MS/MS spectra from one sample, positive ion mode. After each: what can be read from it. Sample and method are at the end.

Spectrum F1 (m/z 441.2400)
81.0700	50	C6H9+
93.0698	46	C7H9+
95.0855	49	C7H11+
97.1011	55	C7H13+
99.0440	72	C5H7O2+
107.0855	75	C8H11+
109.0648	38	C7H9O+
109.1012	79	C8H13+
123.0804	40
125.0960	100
133.1011	95
151.1117	65	C10H15O+
227.1273	42	C12H19O4+
253.1428	48	C14H21O4+
Call: Tentative composition C25H38KO4+. A better scan would help confirm this. Elutes at 197 s.

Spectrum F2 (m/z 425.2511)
83.0493	11	C5H7O+
93.0699	12	C7H9+
95.0491	11	C6H7O+
95.0855	16	C7H11+
99.0440	19	C5H7O2+
101.0597	100	C5H9O2+
107.0855	16	C8H11+
109.0648	13	C7H9O+
123.0804	13
125.0961	17
163.1118	15	C11H15O+
209.1159	11
227.1274	12	C12H19O4+
425.2545	26	C21H38NaO7+ precursor
Call: Likely formula C21H38O7 ([M+Na]+, ion C21H38NaO7+). A better scan would help confirm this. Elutes at 190 s.

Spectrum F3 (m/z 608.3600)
81.0700	28	C6H9+
83.0856	26	C6H11+
93.0699	23	C7H9+
95.0855	36	C7H11+
97.1012	57	C7H13+
107.0855	32	C8H11+
111.0805	19	C7H11O+
123.0805	49
125.0961	100
141.0909	21	C8H13O2+
151.0754	41	C9H11O2+
189.1121	71	C9H17O4+
227.1278	98	C12H19O4+
245.1381	59	C12H21O5+
Call: Tentative composition C29H54NO12+. Elutes at 192 s.

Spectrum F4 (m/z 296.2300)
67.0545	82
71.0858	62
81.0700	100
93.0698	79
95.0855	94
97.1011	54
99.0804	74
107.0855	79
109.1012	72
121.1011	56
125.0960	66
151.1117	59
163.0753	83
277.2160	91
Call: Likely formula C18H30O3 ([M+H]+, ion C18H31O3+). Class: Fatty Acyls. The selected precursor is its M+1 isotope peak. Elutes at 192 s.

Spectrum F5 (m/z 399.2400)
67.0545	54	C5H7+
71.0494	53	C4H7O+
81.0700	72	C6H9+
83.0856	89	C6H11+
93.0699	52	C7H9+
95.0855	62	C7H11+
99.0440	100	C5H7O2+
107.0855	62	C8H11+
109.1012	98	C8H13+
111.0804	64	C7H11O+
123.1168	66	C9H15+
125.0961	85
133.1011	51
399.2383	56	C21H35O7+ precursor
Call: Tentative composition C21H35O7+. Elutes at 190 s.

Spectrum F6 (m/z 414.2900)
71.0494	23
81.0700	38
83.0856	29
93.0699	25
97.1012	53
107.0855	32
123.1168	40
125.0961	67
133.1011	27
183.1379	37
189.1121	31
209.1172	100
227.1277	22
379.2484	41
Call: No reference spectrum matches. No confident formula. By mass alone: 123.1168 C9H15+, 107.0855 C8H11+, 97.1012 C7H13+, 93.0699 C7H9+, 83.0856 C6H11+, 81.0700 C6H9+, 71.0494 C4H7O+. Elutes at 195 s.

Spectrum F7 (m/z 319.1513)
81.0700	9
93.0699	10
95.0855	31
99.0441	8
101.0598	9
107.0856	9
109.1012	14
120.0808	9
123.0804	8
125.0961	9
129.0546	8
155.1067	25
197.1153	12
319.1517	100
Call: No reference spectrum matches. No confident formula. By mass alone: 120.0808 C8H10N+, 109.1012 C8H13+, 107.0856 C8H11+, 95.0855 C7H11+, 93.0699 C7H9+, 81.0700 C6H9+. Often a marker: 120.0808 (phenylalanine immonium); isomers are possible. Elutes at 194 s.

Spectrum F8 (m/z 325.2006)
71.0858	67	C5H11+
81.0700	54	C6H9+
93.0699	54	C7H9+
95.0855	65	C7H11+
99.0441	56	C5H7O2+
99.0804	78	C6H11O+
107.0855	54	C8H11+
109.0648	50	C7H9O+
123.0804	52
125.0961	51
191.1066	74	C12H15O2+
289.1797	100	C18H25O3+ (2 H2O lost)
307.1902	70	C18H27O4+ (H2O lost)
325.1989	55	C18H29O5+ precursor
Call: A weak lead: FA 18:4;O3, C18H28O5, [M+H]+. Elutes at 195 s.

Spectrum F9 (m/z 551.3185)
81.0700	35	C6H9+
93.0699	31	C7H9+
95.0856	34	C7H11+
97.1012	27	C7H13+
99.0441	40	C5H7O2+
107.0855	45	C8H11+
109.0648	29	C7H9O+
109.1012	29	C8H13+
123.0805	31
125.0961	61
149.0960	27
251.1252	53	C12H20NaO4+
335.1827	100	C17H28NaO5+
551.3157	50	C28H48NaO9+ precursor
Call: Tentative composition C28H48NaO9+. This ion alone may not settle the call. Elutes at 196 s.

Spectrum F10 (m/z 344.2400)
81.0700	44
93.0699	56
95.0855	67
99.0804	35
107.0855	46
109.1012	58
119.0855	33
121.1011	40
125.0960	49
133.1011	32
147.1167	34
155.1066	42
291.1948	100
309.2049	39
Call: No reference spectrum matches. No confident formula. By mass alone: 147.1167 C11H15+, 119.0855 C9H11+, 109.1012 C8H13+, 107.0855 C8H11+, 95.0855 C7H11+, 93.0699 C7H9+, 81.0700 C6H9+. Elutes at 191 s.

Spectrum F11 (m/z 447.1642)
81.0700	25	C6H9+
97.1012	24	C7H13+
99.0440	35	C5H7O2+
107.0855	26	C8H11+
123.1168	30	C9H15+
125.0960	51
133.1012	25
149.0234	35	C8H5O3+
149.0598	100	C9H9O2+
189.1121	32	C9H17O4+
227.1277	46	C12H19O4+
243.1588	31
245.1381	43	C12H21O5+
413.2544	32
Call: Tentative composition C23H27O9+. Elutes at 194 s.

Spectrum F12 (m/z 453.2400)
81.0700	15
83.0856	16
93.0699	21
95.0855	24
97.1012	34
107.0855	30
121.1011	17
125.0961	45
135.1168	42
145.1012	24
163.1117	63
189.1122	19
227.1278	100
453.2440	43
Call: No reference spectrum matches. No confident formula. By mass alone: 145.1012 C11H13+, 135.1168 C10H15+, 107.0855 C8H11+, 97.1012 C7H13+, 95.0855 C7H11+, 93.0699 C7H9+, 83.0856 C6H11+, 81.0700 C6H9+. Elutes at 195 s.

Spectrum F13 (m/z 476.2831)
97.1012	17	C7H13+
99.0441	22	C5H7O2+
107.0855	23	C8H11+
109.1012	23	C8H13+
125.0961	34
133.1012	45
151.1118	34	C10H15O+
189.1122	19	C9H17O4+
227.1278	55	C12H19O4+
245.1378	16	C12H21O5+
253.1433	100	C14H21O4+
271.1536	18	C14H23O5+
423.2376	17	C23H35O7+ (2 H2O + NH3 lost)
441.2484	28	C23H37O8+ (H2O + NH3 lost)
Call: Likely formula C23H38O9 ([M+NH4]+, ion C23H42NO9+). A better scan would help confirm this. Elutes at 196 s.

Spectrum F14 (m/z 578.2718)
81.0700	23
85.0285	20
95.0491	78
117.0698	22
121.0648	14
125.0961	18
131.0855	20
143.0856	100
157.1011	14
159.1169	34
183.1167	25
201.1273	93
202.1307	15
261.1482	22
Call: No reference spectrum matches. No confident formula. By mass alone: 159.1169 C12H15+, 157.1011 C12H13+, 143.0856 C11H11+, 131.0855 C10H11+, 117.0698 C9H9+, 85.0285 C4H5O2+, 81.0700 C6H9+. Elutes at 190 s.

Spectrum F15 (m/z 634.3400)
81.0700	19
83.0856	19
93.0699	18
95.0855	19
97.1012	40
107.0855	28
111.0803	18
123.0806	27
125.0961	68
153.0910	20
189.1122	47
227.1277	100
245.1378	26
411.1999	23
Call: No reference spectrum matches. No confident formula. By mass alone: 107.0855 C8H11+, 97.1012 C7H13+, 95.0855 C7H11+, 93.0699 C7H9+, 83.0856 C6H11+, 81.0700 C6H9+. Elutes at 192 s.

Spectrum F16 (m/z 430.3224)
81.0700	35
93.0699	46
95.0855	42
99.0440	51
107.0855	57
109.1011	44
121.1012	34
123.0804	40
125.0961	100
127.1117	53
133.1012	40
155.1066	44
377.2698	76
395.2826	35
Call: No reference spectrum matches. No confident formula. By mass alone: 109.1011 C8H13+, 107.0855 C8H11+, 95.0855 C7H11+, 93.0699 C7H9+, 81.0700 C6H9+. Elutes at 193 s.

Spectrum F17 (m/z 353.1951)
67.0545	9	C5H7+
71.0858	10	C5H11+
81.0700	16	C6H9+
93.0699	20	C7H9+
95.0856	16	C7H11+
99.0441	13	C5H7O2+
99.0804	12	C6H11O+
107.0855	13	C8H11+
109.0648	10	C7H9O+
109.1012	13	C8H13+
121.1011	10
123.0804	12
125.0961	11
353.1939	100	C19H29O6+ precursor
Call: Likely formula C19H28O6 ([M+H]+, ion C19H29O6+). A better scan would help confirm this. Elutes at 198 s.

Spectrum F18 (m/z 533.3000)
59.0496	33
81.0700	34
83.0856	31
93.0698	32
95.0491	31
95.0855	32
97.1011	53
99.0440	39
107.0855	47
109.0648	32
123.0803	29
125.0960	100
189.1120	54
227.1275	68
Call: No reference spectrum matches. Ranked ion formulas (unconfirmed): C30H46O6P+, score 0.11; C32H41N2O5+, score 0.08. By mass alone: 107.0855 C8H11+, 97.1011 C7H13+, 95.0855 C7H11+, 93.0698 C7H9+, 83.0856 C6H11+, 81.0700 C6H9+, 59.0496 C3H7O+. Elutes at 192 s.

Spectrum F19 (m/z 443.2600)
59.0496	31	C3H7O+
71.0494	11	C4H7O+
95.0855	12	C7H11+
99.0440	17	C5H7O2+
105.0335	14	C7H5O+
107.0855	14	C8H11+
125.0961	17
127.1117	12	C8H15O+
149.0598	100	C9H9O2+
159.0653	19	C7H11O4+
163.1118	18	C11H15O+
193.0859	12	C11H13O3+
217.1434	26	C11H21O4+
227.1277	26	C12H19O4+
Call: Tentative composition C21H40NaO8+. This ion alone may not settle the call. Elutes at 190 s.

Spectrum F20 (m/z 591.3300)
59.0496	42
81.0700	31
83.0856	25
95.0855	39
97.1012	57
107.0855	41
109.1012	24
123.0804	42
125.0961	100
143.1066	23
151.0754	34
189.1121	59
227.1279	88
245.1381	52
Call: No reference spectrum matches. Ranked ion formulas (unconfirmed): C36H47O7+, score 0.19. By mass alone: 109.1012 C8H13+, 107.0855 C8H11+, 97.1012 C7H13+, 95.0855 C7H11+, 83.0856 C6H11+, 81.0700 C6H9+, 59.0496 C3H7O+. Elutes at 192 s.

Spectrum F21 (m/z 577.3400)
59.0496	20	C3H7O+
83.0856	21	C6H11+
95.0491	26	C6H7O+
97.1012	25	C7H13+
125.0960	46
143.0855	25	C11H11+
183.1167	22	C14H15+
189.1121	32	C9H17O4+
201.1273	40	C14H17O+
213.1120	33	C11H17O4+
227.1278	100	C12H19O4+
245.1379	20	C12H21O5+
397.2224	20	C21H33O7+
577.3361	23	C32H49O9+ precursor
Call: Tentative composition C32H49O9+. A better scan would help confirm this. Elutes at 197 s.

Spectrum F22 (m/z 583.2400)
81.0700	67	C6H9+
93.0698	69	C7H9+
95.0491	100	C6H7O+
95.0855	67	C7H11+
99.0441	78	C5H7O2+
107.0854	75	C8H11+
109.0648	65	C7H9O+
123.0804	65
125.0960	98
135.0803	59
143.0856	99	C11H11+
201.1273	72	C14H17O+
463.1936	55
583.2357	86	C26H40NaO13+ precursor
Call: Tentative composition C26H40NaO13+. This ion alone may not settle the call. Elutes at 193 s.

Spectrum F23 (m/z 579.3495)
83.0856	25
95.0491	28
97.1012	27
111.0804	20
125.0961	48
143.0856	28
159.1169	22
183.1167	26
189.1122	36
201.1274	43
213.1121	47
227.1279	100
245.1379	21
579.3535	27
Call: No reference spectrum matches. No confident formula. By mass alone: 159.1169 C12H15+, 143.0856 C11H11+, 97.1012 C7H13+, 83.0856 C6H11+. Elutes at 196 s.

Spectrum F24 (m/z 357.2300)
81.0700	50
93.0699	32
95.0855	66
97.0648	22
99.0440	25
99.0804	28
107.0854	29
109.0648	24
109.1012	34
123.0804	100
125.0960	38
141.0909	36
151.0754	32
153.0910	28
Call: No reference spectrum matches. No confident formula. By mass alone: 109.1012 C8H13+, 107.0854 C8H11+, 95.0855 C7H11+, 93.0699 C7H9+, 81.0700 C6H9+. Elutes at 192 s.

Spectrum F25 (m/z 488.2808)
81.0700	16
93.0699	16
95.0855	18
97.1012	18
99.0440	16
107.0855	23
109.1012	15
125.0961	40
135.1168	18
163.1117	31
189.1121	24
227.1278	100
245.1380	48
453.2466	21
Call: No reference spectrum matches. No confident formula. By mass alone: 135.1168 C10H15+, 109.1012 C8H13+, 107.0855 C8H11+, 97.1012 C7H13+, 95.0855 C7H11+, 93.0699 C7H9+, 81.0700 C6H9+. Elutes at 197 s.

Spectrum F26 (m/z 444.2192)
59.0496	52	C3H7O+
81.0700	17	C6H9+
93.0699	17	C7H9+
95.0855	23	C7H11+
99.0440	24	C5H7O2+
105.0335	31	C7H5O+
107.0855	23	C8H11+
125.0961	29
149.0598	100	C9H9O2+
159.0655	21	C7H11O4+
163.0754	81	C10H11O2+
163.1118	25	C11H15O+
217.1431	17	C11H21O4+
227.1277	28	C12H19O4+
Call: Tentative composition C21H34NO9+. A better scan would help confirm this. Elutes at 191 s.

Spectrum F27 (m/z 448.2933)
81.0709	26
97.1012	49	C7H13+
107.0855	25	C8H11+
123.1168	44	C9H15+
125.0961	83
133.1011	24
171.1017	23	C9H15O3+
187.1329	40	C10H19O3+
189.1122	86	C9H17O4+
227.1278	98	C12H19O4+
243.1224	41	C12H19O5+
243.1591	62	C13H23O4+
245.1382	100	C12H21O5+
413.2538	45	C22H37O7+ (H2O + NH3 lost)
Call: Tentative composition C22H42NO8+. A better scan would help confirm this. Elutes at 196 s.

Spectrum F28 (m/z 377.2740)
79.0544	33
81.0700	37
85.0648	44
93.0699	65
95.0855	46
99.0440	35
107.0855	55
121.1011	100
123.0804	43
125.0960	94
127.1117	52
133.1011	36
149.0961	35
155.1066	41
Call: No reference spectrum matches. No confident formula. By mass alone: 107.0855 C8H11+, 95.0855 C7H11+, 93.0699 C7H9+, 81.0700 C6H9+, 79.0544 C6H7+. Elutes at 197 s.

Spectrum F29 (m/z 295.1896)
67.0545	89	C5H7+
81.0700	97	C6H9+
93.0699	90	C7H9+
95.0855	91	C7H11+
99.0804	69	C6H11O+
107.0855	86	C8H11+
109.1012	74	C8H13+
119.0855	53	C9H11+
121.1011	67
125.0960	66
133.1011	56
191.1066	54	C12H15O2+
277.1795	72	C17H25O3+ (H2O lost)
277.2158	100
Call: Tentative composition C17H27O4+. Elutes at 194 s.

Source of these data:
Source: Homo sapiens
Acquired on: Q Exactive
Time: day 2
Extract: ethanol-water (9:1)
Method: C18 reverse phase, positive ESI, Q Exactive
Material: oral cavity swab
Tags: SEED, untargeted metabolomics, fecal
Repository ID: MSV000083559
